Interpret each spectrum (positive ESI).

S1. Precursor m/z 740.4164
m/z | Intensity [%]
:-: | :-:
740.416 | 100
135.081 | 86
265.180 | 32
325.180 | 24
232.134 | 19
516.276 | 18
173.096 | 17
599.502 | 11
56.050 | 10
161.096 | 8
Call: Tentative composition C45H58NO8+. It comes off at 464 s.

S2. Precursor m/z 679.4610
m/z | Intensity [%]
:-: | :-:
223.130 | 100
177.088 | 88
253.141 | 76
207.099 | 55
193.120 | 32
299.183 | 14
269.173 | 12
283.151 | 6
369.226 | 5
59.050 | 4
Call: [M+Na]+ of C33H68O12, probably PPG (11), CC(O)COC(C)COC(C)COC(C)COC(C)COC(C)COC(C)COC(C)COC(C)COC(C)COC(C)CO. This ion alone may not settle the call. It comes off at 458 s.

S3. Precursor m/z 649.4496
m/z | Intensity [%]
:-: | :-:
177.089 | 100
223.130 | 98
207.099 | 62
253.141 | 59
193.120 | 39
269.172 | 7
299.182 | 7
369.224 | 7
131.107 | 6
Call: Tentative composition C32H66NaO11+. This ion alone may not settle the call. It comes off at 453 s.

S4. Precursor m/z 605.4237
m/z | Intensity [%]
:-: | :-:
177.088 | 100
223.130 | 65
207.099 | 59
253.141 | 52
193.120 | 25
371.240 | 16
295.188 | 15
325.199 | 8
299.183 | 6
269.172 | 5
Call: Tentatively Polidocanol, CCCCCCCCCCCCOCCOCCOCCOCCOCCOCCOCCOCCOCCO or a related isomer (C30H62O10, [M+Na]+). This ion alone may not settle the call. It comes off at 461 s.

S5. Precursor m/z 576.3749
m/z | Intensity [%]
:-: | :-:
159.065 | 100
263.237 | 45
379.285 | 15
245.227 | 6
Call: Tentatively 2,3-diacetyloxypropyl 9,10-diacetyloxyoctadecanoate, CCCCCCCCC(OC(C)=O)C(CCCCCCCC(=O)OCC(COC(C)=O)OC(C)=O)OC(C)=O or a related isomer (C29H50O10, [M+NH4]+). It comes off at 469 s.
Candidates for C29H50O10 [M+NH4]+, with the chance of each: 0.11 2,3-diacetyloxypropyl 9,10-diacetyloxyoctadecanoate, CCCCCCCCC(OC(C)=O)C(CCCCCCCC(=O)OCC(COC(C)=O)OC(C)=O)OC(C)=O; 0.03 1,3-diacetyloxypropan-2-yl 9,10-diacetyloxyoctadecanoate, CCCCCCCCC(OC(C)=O)C(CCCCCCCC(=O)OC(COC(C)=O)COC(C)=O)OC(C)=O; 0.86 not listed

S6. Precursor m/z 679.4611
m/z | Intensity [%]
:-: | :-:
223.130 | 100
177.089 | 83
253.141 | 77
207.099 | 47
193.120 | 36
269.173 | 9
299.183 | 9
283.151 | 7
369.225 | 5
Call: Tentatively PPG (11), CC(O)COC(C)COC(C)COC(C)COC(C)COC(C)COC(C)COC(C)COC(C)COC(C)COC(C)CO (C33H68O12, [M+Na]+). This ion alone may not settle the call. It comes off at 459 s.

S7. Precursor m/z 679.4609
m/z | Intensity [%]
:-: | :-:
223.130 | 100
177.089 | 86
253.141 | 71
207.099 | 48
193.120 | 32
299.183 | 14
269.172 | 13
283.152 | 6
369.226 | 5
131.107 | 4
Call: Tentatively PPG (11), CC(O)COC(C)COC(C)COC(C)COC(C)COC(C)COC(C)COC(C)COC(C)COC(C)COC(C)CO (C33H68O12, [M+Na]+). This ion alone may not settle the call. It comes off at 457 s.

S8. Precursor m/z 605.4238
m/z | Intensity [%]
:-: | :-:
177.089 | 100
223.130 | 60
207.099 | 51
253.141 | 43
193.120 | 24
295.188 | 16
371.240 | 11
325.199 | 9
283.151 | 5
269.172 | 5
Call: Tentatively Polidocanol, CCCCCCCCCCCCOCCOCCOCCOCCOCCOCCOCCOCCOCCO or a related isomer (C30H62O10, [M+Na]+). This ion alone may not settle the call. It comes off at 463 s.

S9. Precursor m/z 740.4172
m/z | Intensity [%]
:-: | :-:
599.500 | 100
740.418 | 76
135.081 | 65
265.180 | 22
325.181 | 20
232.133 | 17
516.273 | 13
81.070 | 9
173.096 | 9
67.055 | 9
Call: Tentative composition C45H58NO8+. It comes off at 466 s.

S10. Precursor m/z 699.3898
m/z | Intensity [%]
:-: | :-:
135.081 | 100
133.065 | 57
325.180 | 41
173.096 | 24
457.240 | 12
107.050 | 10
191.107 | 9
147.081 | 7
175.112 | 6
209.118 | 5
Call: Tentatively CCCCOCC(O)COc1ccc(C(C)(C)c2ccc(OCC(O)COc3ccc(C(C)(C)c4ccc(OCC5CO5)cc4)cc3)cc2)cc1 or a related isomer (C43H54O8, [M+H]+). Class: Benzene and substituted derivatives. It comes off at 466 s.
Candidates for C43H54O8 [M+H]+, with the chance of each: 0.40 CCCCOCC(O)COc1ccc(C(C)(C)c2ccc(OCC(O)COc3ccc(C(C)(C)c4ccc(OCC5CO5)cc4)cc3)cc2)cc1; 0.12 CC(C)COCC(O)COc1ccc(C(C)(C)c2ccc(OCC(O)COc3ccc(C(C)(C)c4ccc(OCC5CO5)cc4)cc3)cc2)cc1; 0.48 not listed

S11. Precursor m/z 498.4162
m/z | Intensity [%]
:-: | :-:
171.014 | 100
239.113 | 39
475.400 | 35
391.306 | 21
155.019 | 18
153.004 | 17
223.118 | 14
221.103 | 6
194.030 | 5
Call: Tentative composition C29H56NO5+. A better scan would help confirm this. Much of the strong signal is not assigned to this ion. It comes off at 456 s.

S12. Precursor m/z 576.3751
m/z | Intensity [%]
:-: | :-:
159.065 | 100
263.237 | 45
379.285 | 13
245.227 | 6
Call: Tentatively 2,3-diacetyloxypropyl 9,10-diacetyloxyoctadecanoate, CCCCCCCCC(OC(C)=O)C(CCCCCCCC(=O)OCC(COC(C)=O)OC(C)=O)OC(C)=O or a related isomer (C29H50O10, [M+NH4]+). It comes off at 470 s.
Candidates for C29H50O10 [M+NH4]+, with the chance of each: 0.11 2,3-diacetyloxypropyl 9,10-diacetyloxyoctadecanoate, CCCCCCCCC(OC(C)=O)C(CCCCCCCC(=O)OCC(COC(C)=O)OC(C)=O)OC(C)=O; 0.03 1,3-diacetyloxypropan-2-yl 9,10-diacetyloxyoctadecanoate, CCCCCCCCC(OC(C)=O)C(CCCCCCCC(=O)OC(COC(C)=O)COC(C)=O)OC(C)=O; 0.86 not listed

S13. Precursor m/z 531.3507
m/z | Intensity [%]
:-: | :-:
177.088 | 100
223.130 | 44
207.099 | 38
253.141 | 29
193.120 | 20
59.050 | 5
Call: Tentative formulas, best first: C26H52NaO9+, score 0.27. It comes off at 453 s.

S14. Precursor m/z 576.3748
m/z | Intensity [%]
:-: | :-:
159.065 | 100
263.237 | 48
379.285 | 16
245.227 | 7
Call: Tentatively 2,3-diacetyloxypropyl 9,10-diacetyloxyoctadecanoate, CCCCCCCCC(OC(C)=O)C(CCCCCCCC(=O)OCC(COC(C)=O)OC(C)=O)OC(C)=O or a related isomer (C29H50O10, [M+NH4]+). It comes off at 475 s.
Candidates for C29H50O10 [M+NH4]+, with the chance of each: 0.11 2,3-diacetyloxypropyl 9,10-diacetyloxyoctadecanoate, CCCCCCCCC(OC(C)=O)C(CCCCCCCC(=O)OCC(COC(C)=O)OC(C)=O)OC(C)=O; 0.03 1,3-diacetyloxypropan-2-yl 9,10-diacetyloxyoctadecanoate, CCCCCCCCC(OC(C)=O)C(CCCCCCCC(=O)OC(COC(C)=O)COC(C)=O)OC(C)=O; 0.86 not listed

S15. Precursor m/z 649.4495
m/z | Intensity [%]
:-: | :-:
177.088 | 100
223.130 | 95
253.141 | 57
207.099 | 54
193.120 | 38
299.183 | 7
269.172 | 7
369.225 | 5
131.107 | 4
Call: Tentative composition C32H66NaO11+. This ion alone may not settle the call. It comes off at 452 s.

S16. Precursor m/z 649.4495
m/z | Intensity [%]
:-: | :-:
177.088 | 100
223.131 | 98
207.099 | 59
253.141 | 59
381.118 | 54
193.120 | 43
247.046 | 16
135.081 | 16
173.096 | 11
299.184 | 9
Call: Tentative composition C32H66NaO11+. This ion alone may not settle the call. It comes off at 456 s.

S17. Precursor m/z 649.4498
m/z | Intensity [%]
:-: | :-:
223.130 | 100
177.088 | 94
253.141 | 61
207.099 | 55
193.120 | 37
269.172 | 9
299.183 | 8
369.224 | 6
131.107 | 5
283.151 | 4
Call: Likely formula C32H66O11 ([M+Na]+, ion C32H66NaO11+). This ion alone may not settle the call. It comes off at 451 s.

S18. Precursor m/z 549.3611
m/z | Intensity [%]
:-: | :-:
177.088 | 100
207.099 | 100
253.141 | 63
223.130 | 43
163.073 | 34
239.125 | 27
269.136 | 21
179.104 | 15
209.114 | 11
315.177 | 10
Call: Tentative formulas, best first: C26H54NaO10+, score 0.14. It comes off at 454 s.

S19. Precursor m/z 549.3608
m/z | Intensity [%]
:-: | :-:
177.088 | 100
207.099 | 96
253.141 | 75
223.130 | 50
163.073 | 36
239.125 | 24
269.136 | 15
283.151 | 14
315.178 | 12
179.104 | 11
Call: Tentative formulas, best first: C26H54NaO10+, score 0.12. It comes off at 451 s.

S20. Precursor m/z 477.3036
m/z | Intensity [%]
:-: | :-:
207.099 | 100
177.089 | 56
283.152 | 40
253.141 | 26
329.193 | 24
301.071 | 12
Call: No annotation. It comes off at 467 s.

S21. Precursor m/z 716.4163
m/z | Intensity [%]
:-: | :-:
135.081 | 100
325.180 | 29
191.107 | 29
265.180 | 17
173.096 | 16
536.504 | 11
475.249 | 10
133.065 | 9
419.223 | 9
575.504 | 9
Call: Tentatively CCCCOCC(O)COc1ccc(C(C)(C)c2ccc(OCC(O)COc3ccc(C(C)(C)c4ccc(OCC5CO5)cc4)cc3)cc2)cc1 or a related isomer (C43H54O8, [M+NH4]+). Class: Benzene and substituted derivatives. It comes off at 465 s.
Candidates for C43H54O8 [M+NH4]+, with the chance of each: 0.37 CCCCOCC(O)COc1ccc(C(C)(C)c2ccc(OCC(O)COc3ccc(C(C)(C)c4ccc(OCC5CO5)cc4)cc3)cc2)cc1; 0.15 CC(C)COCC(O)COc1ccc(C(C)(C)c2ccc(OCC(O)COc3ccc(C(C)(C)c4ccc(OCC5CO5)cc4)cc3)cc2)cc1; 0.48 not listed

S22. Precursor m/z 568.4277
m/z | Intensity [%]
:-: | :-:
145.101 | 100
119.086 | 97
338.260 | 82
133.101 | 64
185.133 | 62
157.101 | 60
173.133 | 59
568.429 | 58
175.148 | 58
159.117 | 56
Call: Tentative formulas, best first: C36H59NO2P+, score 0.14. Small ions: 145.101 C11H13+, 133.101 C10H13+, 119.086 C9H11+. It comes off at 475 s.

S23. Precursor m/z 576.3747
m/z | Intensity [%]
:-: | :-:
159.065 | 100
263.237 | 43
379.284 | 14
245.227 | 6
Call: Tentatively 2,3-diacetyloxypropyl 9,10-diacetyloxyoctadecanoate, CCCCCCCCC(OC(C)=O)C(CCCCCCCC(=O)OCC(COC(C)=O)OC(C)=O)OC(C)=O or a related isomer (C29H50O10, [M+NH4]+). It comes off at 472 s.
Candidates for C29H50O10 [M+NH4]+, with the chance of each: 0.11 2,3-diacetyloxypropyl 9,10-diacetyloxyoctadecanoate, CCCCCCCCC(OC(C)=O)C(CCCCCCCC(=O)OCC(COC(C)=O)OC(C)=O)OC(C)=O; 0.03 1,3-diacetyloxypropan-2-yl 9,10-diacetyloxyoctadecanoate, CCCCCCCCC(OC(C)=O)C(CCCCCCCC(=O)OC(COC(C)=O)COC(C)=O)OC(C)=O; 0.86 not listed

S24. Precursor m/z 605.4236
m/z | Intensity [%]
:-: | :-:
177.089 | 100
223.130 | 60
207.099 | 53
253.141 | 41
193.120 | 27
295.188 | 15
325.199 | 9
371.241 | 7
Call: Likely Polidocanol, CCCCCCCCCCCCOCCOCCOCCOCCOCCOCCOCCOCCOCCO or a close isomer (C30H62O10, [M+Na]+). Class: Organooxygen compounds. This ion alone may not settle the call. It comes off at 464 s.

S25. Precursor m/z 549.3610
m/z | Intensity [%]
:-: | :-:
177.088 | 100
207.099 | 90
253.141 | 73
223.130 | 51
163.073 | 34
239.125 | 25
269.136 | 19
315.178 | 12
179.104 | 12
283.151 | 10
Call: Tentative formulas, best first: C26H54NaO10+, score 0.12. It comes off at 452 s.

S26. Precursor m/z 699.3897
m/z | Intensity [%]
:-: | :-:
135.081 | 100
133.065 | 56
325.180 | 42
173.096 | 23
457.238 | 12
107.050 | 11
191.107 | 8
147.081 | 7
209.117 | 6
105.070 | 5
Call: Tentatively CCCCOCC(O)COc1ccc(C(C)(C)c2ccc(OCC(O)COc3ccc(C(C)(C)c4ccc(OCC5CO5)cc4)cc3)cc2)cc1 or a related isomer (C43H54O8, [M+H]+). Class: Benzene and substituted derivatives. It comes off at 463 s.
Candidates for C43H54O8 [M+H]+, with the chance of each: 0.40 CCCCOCC(O)COc1ccc(C(C)(C)c2ccc(OCC(O)COc3ccc(C(C)(C)c4ccc(OCC5CO5)cc4)cc3)cc2)cc1; 0.12 CC(C)COCC(O)COc1ccc(C(C)(C)c2ccc(OCC(O)COc3ccc(C(C)(C)c4ccc(OCC5CO5)cc4)cc3)cc2)cc1; 0.48 not listed

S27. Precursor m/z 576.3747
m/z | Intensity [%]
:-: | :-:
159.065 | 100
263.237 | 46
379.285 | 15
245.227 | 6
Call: Tentatively 2,3-diacetyloxypropyl 9,10-diacetyloxyoctadecanoate, CCCCCCCCC(OC(C)=O)C(CCCCCCCC(=O)OCC(COC(C)=O)OC(C)=O)OC(C)=O or a related isomer (C29H50O10, [M+NH4]+). It comes off at 473 s.
Candidates for C29H50O10 [M+NH4]+, with the chance of each: 0.11 2,3-diacetyloxypropyl 9,10-diacetyloxyoctadecanoate, CCCCCCCCC(OC(C)=O)C(CCCCCCCC(=O)OCC(COC(C)=O)OC(C)=O)OC(C)=O; 0.03 1,3-diacetyloxypropan-2-yl 9,10-diacetyloxyoctadecanoate, CCCCCCCCC(OC(C)=O)C(CCCCCCCC(=O)OC(COC(C)=O)COC(C)=O)OC(C)=O; 0.86 not listed

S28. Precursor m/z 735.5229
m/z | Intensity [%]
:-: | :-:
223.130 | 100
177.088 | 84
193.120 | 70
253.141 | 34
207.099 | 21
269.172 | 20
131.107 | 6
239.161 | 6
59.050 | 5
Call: Tentative formulas, best first: C37H76NaO12+, score 0.21. Small ions: 131.107 C7H15O2+. It comes off at 476 s.

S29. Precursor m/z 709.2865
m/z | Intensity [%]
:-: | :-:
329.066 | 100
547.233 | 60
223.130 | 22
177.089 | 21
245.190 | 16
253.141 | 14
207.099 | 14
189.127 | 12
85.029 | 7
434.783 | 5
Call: Neutral losses: C6H10O5 to 547.233. Small ions: 85.029 C4H5O2+. It comes off at 461 s.

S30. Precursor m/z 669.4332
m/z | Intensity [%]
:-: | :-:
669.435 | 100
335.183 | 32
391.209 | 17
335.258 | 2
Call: Tentative composition C38H62NaO8+. It comes off at 469 s.

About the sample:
Organism or sample type: Hibiscus sabdariffa
MS platform: Orbitrap Fusion
Study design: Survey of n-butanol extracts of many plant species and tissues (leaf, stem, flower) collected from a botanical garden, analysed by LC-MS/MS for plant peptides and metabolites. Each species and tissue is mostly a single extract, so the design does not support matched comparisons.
Setting: botanical garden, adult live plants
Material: leaf
Title: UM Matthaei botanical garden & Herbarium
Tags: Plant peptides
Accession: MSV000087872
